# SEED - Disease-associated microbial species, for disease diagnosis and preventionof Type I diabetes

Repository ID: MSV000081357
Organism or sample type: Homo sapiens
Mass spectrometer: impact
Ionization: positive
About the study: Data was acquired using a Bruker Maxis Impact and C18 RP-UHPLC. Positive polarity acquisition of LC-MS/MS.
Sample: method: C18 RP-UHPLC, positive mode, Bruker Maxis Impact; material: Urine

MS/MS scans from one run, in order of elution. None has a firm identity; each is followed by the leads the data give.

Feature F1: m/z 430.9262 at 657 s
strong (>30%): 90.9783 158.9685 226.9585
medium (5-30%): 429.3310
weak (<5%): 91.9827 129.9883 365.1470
Reads as inorganic or metal-containing ion.

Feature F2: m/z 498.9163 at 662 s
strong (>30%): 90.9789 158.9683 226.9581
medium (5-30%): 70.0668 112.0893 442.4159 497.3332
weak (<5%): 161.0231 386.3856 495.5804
Reads as inorganic or metal-containing ion.

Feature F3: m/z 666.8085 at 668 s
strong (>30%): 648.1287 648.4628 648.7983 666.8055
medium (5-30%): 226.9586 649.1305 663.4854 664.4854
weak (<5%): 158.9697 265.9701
Reads as inorganic or metal-containing ion. This scan alone may not settle the call.

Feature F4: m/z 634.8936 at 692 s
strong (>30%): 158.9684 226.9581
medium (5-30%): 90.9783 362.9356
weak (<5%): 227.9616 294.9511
Reads as inorganic or metal-containing ion.

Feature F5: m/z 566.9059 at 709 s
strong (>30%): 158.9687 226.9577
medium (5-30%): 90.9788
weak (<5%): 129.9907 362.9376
Reads as inorganic or metal-containing ion.

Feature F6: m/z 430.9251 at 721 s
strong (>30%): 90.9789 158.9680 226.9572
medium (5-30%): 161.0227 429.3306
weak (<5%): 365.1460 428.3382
Reads as inorganic or metal-containing ion.

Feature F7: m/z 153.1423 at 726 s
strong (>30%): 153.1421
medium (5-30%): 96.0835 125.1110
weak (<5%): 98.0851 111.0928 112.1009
Losses from the precursor: C2H4 to 125.1110.

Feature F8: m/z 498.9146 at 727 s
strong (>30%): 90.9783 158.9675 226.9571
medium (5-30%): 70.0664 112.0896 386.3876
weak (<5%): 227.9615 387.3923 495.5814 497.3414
Reads as inorganic or metal-containing ion.

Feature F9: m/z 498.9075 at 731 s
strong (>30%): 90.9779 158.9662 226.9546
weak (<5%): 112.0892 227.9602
Reads as salt cluster ion (C7H3O10F6Na6+).

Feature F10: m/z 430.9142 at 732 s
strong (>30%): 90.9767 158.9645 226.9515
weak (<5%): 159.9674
Reads as inorganic or metal-containing ion.

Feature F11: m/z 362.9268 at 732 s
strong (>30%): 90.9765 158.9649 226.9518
Reads as inorganic or metal-containing ion.

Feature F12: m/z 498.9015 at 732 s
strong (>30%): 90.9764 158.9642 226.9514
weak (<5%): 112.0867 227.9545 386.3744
Reads as salt cluster ion (C7H3O10F6Na6+).

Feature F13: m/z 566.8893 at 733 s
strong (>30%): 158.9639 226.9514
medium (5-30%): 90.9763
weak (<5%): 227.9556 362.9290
Reads as inorganic or metal-containing ion.

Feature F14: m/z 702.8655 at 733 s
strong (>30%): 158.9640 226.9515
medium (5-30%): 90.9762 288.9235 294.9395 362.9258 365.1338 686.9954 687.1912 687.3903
Reads as salt cluster ion (C7H14O21P2Na9+).

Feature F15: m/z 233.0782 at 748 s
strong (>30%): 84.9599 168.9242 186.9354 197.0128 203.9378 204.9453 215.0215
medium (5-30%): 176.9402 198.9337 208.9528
Reads as inorganic or metal-containing ion. This scan alone may not settle the call.
